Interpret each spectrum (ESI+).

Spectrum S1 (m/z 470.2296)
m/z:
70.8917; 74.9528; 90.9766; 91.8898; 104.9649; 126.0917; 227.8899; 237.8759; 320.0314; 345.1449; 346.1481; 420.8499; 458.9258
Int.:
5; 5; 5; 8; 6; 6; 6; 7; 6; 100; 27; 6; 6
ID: Likely formula C25H31N3O6 ([M+H]+, ion C25H32N3O6+). Another ion of the same compound would help confirm this. Estimated probability 0.74. tR 3.6 min.
Annotated peaks: m/z 345.1449 C18H21N2O5+; m/z 126.0917 C7H12NO+

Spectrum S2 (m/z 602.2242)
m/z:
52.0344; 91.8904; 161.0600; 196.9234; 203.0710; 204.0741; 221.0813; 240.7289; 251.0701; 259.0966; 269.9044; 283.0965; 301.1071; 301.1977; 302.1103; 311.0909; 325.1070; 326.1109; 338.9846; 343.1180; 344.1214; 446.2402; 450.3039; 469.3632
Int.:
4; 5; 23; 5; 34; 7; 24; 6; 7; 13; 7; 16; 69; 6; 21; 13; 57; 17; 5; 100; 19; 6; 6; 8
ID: Likely formula C30H32O12 ([M+NH4]+, ion C30H36NO12+). Estimated probability 0.85. tR 3.6 min.
Annotated peaks: m/z 343.1180 C19H19O6+; m/z 325.1070 C19H17O5+; m/z 301.1071 C17H17O5+; m/z 283.0965 C17H15O4+; m/z 259.0966 C15H15O4+; m/z 251.0701 C16H11O3+; m/z 221.0813 C12H13O4+; m/z 203.0710 C12H11O3+; m/z 161.0600 C10H9O2+

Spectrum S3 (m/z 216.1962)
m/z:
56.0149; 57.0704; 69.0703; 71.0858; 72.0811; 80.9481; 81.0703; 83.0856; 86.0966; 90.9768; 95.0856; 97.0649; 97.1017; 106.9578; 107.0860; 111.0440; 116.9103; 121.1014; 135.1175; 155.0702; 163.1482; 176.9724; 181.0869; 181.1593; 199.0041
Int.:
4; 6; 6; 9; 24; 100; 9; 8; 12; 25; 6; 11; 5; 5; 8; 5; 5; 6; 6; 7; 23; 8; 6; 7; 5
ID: Composition C12H26NO2+; not identified further. Much of the strong signal is not assigned to this ion. tR 3.6 min.

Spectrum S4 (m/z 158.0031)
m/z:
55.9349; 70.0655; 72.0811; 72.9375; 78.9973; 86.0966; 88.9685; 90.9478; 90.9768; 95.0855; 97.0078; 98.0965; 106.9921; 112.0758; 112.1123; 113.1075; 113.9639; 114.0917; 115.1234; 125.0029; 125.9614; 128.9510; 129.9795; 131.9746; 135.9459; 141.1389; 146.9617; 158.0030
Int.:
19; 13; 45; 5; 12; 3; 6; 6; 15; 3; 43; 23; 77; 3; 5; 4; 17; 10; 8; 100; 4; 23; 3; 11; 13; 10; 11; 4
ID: Not annotated. tR 3.6 min.

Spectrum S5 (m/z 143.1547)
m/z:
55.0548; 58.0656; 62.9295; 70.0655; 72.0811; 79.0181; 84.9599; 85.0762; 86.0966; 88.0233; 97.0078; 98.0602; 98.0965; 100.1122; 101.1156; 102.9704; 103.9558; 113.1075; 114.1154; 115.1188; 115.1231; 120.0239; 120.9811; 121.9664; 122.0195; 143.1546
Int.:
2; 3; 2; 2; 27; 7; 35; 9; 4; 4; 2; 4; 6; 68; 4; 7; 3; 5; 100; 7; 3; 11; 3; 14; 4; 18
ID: Likely formula C8H18N2 ([M+H]+, ion C8H19N2+). Estimated probability 0.74. tR 3.6 min.
Annotated peaks: m/z 143.1546 C8H19N2+ (precursor); m/z 113.1075 C6H13N2+ (C2H6 lost); m/z 100.1122 C6H14N+ (C2H5N lost); m/z 98.0965 C6H12N+ (C2H7N lost); m/z 85.0762 C4H9N2+ (C4H10 lost); m/z 72.0811 C4H10N+ (C4H9N lost)

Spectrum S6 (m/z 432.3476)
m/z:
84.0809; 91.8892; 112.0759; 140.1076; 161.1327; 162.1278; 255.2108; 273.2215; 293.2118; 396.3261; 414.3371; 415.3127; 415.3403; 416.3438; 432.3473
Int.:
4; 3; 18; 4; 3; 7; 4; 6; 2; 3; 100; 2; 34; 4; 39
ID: Tentatively CC1CNC2C(C)C3C(CC4C5CCC6CC(O)CCC6(C)C5CCC43C)OC2(O)C1 or a related isomer (C27H45NO3, [M+H]+). Class: Steroids and steroid derivatives. Estimated probability 0.51. tR 3.6 min.
Possible structures for C27H45NO3 [M+H]+ (probability): CC1CNC2C(C)C3C(CC4C5CCC6CC(O)CCC6(C)C5CCC43C)OC2(O)C1 (0.35); CC1CNC2(CC1O)OC1CC3C4CCC5CC(O)CCC5(C)C4CCC3(C)C1C2C (0.06); Peimine, CC1CCC2N(C1)CC1C3CC4C(CC(O)C5CC(O)CCC54C)C3CCC1C2(C)O (0.03); none of these (0.56)
Annotated peaks: m/z 432.3473 C27H46NO3+ (precursor); m/z 414.3371 C27H44NO2+ (H2O lost); m/z 273.2215 C19H29O+; m/z 162.1278 C11H16N+; m/z 112.0759 C6H10NO+; m/z 84.0809 C5H10N+

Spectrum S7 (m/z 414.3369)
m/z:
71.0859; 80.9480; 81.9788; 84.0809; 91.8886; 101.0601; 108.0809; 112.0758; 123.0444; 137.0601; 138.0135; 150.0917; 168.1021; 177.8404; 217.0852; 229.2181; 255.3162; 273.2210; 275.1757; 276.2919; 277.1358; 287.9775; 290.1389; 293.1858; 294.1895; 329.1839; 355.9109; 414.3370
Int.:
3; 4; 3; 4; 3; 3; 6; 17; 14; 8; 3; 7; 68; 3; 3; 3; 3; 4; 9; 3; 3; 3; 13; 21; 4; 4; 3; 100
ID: Ion formula probably C27H44NO2+. This scan alone may not settle the call. Estimated probability 0.76. tR 3.7 min.
Annotated peaks: m/z 414.3370 C27H44NO2+ (precursor); m/z 273.2210 C19H29O+; m/z 168.1021 C9H14NO2+; m/z 150.0917 C9H12NO+; m/z 137.0601 C8H9O2+; m/z 123.0444 C7H7O2+; m/z 112.0758 C6H10NO+; m/z 108.0809 C7H10N+; m/z 101.0601 C5H9O2+; m/z 84.0809 C5H10N+; m/z 71.0859 C5H11+

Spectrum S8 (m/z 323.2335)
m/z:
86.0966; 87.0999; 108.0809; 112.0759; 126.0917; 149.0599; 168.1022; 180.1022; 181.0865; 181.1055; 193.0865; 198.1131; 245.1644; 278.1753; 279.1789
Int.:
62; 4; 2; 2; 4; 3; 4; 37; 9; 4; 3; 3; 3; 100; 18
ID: Neutral losses: C2H7N to 278.1753. Small ions: 86.0966 C5H12N+. Possible markers: 86.0966 (leucine or isoleucine immonium). Formula candidates: C18H31N2O3+ 0.35. tR 3.7 min.

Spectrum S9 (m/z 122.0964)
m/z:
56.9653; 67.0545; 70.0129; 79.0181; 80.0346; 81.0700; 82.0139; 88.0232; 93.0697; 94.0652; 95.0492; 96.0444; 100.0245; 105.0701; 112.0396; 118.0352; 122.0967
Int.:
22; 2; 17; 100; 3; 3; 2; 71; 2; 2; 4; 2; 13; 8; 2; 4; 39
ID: Ion formula probably C8H12N+. May be an in-source fragment. Much of the strong signal is not assigned to this ion. tR 3.7 min.

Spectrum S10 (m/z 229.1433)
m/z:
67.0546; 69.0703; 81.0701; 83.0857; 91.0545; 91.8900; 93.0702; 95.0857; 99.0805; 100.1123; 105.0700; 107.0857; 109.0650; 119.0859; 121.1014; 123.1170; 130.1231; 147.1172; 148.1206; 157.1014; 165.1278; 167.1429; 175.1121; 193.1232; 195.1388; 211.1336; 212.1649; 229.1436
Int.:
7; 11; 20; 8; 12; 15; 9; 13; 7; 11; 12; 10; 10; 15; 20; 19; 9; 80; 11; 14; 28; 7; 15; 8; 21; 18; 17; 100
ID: Likely the lipid FA 12:2;O2 (C12H20O4, [M+H]+). Estimated probability 0.73. tR 3.7 min.
Annotated peaks: m/z 229.1436 C12H21O4+ (precursor); m/z 211.1336 C12H19O3+ (H2O lost); m/z 193.1232 C12H17O2+ (2 H2O lost); m/z 175.1121 C12H15O+ (3 H2O lost); m/z 167.1429 C11H19O+ (CH2O3 lost); m/z 165.1278 C11H17O+ (CH2O2 + H2O lost); m/z 157.1014 C12H13+ (H8O4 lost); m/z 147.1172 C11H15+ (CH6O4 lost); m/z 123.1170 C9H15+; m/z 121.1014 C9H13+; m/z 119.0859 C9H11+; m/z 109.0650 C7H9O+; m/z 107.0857 C8H11+; m/z 105.0700 C8H9+; m/z 99.0805 C6H11O+; m/z 95.0857 C7H11+; m/z 93.0702 C7H9+; m/z 91.0545 C7H7+; m/z 83.0857 C6H11+; m/z 81.0701 C6H9+; m/z 69.0703 C5H9+; m/z 67.0546 C5H7+

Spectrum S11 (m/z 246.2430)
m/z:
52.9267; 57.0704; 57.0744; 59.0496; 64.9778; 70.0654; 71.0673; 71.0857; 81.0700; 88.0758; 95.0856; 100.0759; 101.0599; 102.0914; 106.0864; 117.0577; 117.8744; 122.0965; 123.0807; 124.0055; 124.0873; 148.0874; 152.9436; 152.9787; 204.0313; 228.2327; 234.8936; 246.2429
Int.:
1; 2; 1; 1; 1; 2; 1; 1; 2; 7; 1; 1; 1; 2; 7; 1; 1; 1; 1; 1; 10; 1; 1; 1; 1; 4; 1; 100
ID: Composition C14H32NO2+; not identified further. Estimated probability 1.00. tR 3.7 min.
Annotated peaks: m/z 246.2429 C14H32NO2+ (precursor); m/z 228.2327 C14H30NO+ (H2O lost); m/z 101.0599 C5H9O2+; m/z 95.0856 C7H11+; m/z 81.0700 C6H9+; m/z 71.0857 C5H11+; m/z 59.0496 C3H7O+; m/z 57.0704 C4H9+

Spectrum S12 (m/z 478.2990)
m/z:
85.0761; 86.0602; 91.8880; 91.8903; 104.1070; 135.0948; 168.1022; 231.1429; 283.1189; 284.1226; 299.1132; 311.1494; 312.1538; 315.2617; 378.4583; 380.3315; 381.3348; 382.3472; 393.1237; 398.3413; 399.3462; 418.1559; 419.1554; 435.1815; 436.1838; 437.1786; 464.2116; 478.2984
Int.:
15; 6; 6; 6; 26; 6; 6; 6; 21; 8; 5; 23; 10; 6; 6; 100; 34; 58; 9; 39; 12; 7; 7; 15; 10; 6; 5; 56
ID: Ion formula probably C27H44NO4S+. Estimated probability 0.53. tR 3.7 min.
Annotated peaks: m/z 478.2984 C27H44NO4S+ (precursor); m/z 398.3413 C27H44NO+ (SO3 lost); m/z 382.3472 C27H44N+ (O4S lost); m/z 380.3315 C27H42N+ (H2O4S lost); m/z 168.1022 C9H14NO2+; m/z 104.1070 C5H14NO+; m/z 86.0602 C4H8NO+

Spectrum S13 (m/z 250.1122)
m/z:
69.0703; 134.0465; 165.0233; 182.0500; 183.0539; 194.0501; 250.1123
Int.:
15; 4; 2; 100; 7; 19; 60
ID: Tentatively N-(3-methylbut-2-enyl)-2-methylsulfanyl-7H-purin-6-amine, CSc1nc(NCC=C(C)C)c2[nH]cnc2n1 (C11H15N5S, [M+H]+). Estimated probability 0.62. tR 3.7 min.
Possible structures for C11H15N5S [M+H]+ (probability): N-(3-methylbut-2-enyl)-2-methylsulfanyl-7H-purin-6-amine, CSc1nc(NCC=C(C)C)c2[nH]cnc2n1 (0.62); none of these (0.38)
Annotated peaks: m/z 250.1123 C11H16N5S+ (precursor); m/z 194.0501 C7H8N5S+ (C4H8 lost); m/z 182.0500 C6H8N5S+ (C5H8 lost); m/z 69.0703 C5H9+

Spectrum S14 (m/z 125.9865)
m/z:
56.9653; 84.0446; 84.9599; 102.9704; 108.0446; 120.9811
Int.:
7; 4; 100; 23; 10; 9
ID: Likely calcium adduct ion: CaC3H4NO2+. Estimated probability 0.65. tR 3.7 min.

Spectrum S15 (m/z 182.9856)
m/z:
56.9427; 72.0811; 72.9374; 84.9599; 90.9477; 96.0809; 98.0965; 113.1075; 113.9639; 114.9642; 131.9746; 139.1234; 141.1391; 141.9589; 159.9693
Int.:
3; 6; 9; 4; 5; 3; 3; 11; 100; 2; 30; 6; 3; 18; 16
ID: Likely inorganic or metal-containing ion. Estimated probability 0.80. tR 3.7 min.

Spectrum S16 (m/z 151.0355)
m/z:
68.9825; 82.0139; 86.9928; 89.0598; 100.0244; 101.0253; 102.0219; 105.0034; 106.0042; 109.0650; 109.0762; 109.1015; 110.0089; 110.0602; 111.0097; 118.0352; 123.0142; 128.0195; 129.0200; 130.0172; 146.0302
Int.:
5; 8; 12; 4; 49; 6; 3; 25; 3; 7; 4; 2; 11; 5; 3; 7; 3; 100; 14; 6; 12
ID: Likely magnesium adduct ion: MgC5H7N2O2+. Estimated probability 0.79. tR 3.7 min.

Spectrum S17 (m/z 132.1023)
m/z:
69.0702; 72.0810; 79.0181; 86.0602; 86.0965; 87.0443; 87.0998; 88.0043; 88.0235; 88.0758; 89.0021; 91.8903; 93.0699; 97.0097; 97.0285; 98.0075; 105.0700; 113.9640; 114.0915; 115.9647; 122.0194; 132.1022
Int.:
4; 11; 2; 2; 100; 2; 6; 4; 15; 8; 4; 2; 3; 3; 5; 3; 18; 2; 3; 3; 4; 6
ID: Tentatively Leucine, CC(C)CC(N)C(=O)O or a related isomer (C6H13NO2, [M+H]+). Class: Carboxylic acids and derivatives. Estimated probability 0.68. tR 3.7 min.
Possible structures for C6H13NO2 [M+H]+ (probability): Leucine, CC(C)CC(N)C(=O)O (0.68); Isoleucine, CCC(C)C(N)C(=O)O (0.05); none of these (0.27)
Annotated peaks: m/z 132.1022 C6H14NO2+ (precursor); m/z 88.0758 C4H10NO+ (C2H4O lost); m/z 86.0965 C5H12N+ (CH2O2 lost); m/z 72.0810 C4H10N+ (C2H4O2 lost); m/z 69.0702 C5H9+ (CH5NO2 lost)

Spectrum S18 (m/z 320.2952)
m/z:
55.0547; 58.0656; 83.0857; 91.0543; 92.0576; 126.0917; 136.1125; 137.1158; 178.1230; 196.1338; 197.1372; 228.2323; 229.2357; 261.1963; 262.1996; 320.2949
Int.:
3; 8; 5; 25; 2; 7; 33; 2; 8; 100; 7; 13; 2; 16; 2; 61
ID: Likely formula C21H38NO ([M]+, ion C21H38NO+). tR 3.8 min.

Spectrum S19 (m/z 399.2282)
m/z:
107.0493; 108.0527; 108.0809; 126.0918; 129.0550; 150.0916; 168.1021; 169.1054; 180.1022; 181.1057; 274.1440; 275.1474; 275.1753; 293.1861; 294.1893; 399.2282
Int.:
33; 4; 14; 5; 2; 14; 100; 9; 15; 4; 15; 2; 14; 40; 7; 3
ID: Likely formula C23H30N2O4 ([M+H]+, ion C23H31N2O4+). Estimated probability 0.85. tR 3.8 min.
Annotated peaks: m/z 399.2282 C23H31N2O4+ (precursor); m/z 293.1861 C16H25N2O3+; m/z 275.1753 C16H23N2O2+; m/z 274.1440 C16H20NO3+; m/z 180.1022 C10H14NO2+; m/z 168.1021 C9H14NO2+; m/z 150.0916 C9H12NO+; m/z 126.0918 C7H12NO+; m/z 108.0809 C7H10N+; m/z 107.0493 C7H7O+

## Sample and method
Organism or sample type: Homo sapiens
Mass spectrometer: Q Exactive
Preparation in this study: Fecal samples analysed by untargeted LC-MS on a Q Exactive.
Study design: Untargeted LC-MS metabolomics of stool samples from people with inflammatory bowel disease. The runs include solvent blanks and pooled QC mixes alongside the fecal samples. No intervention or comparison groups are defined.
Material: feces
Clinical group: inflammatory bowel disease
Dataset: IBD Stool Samples Metabolomics
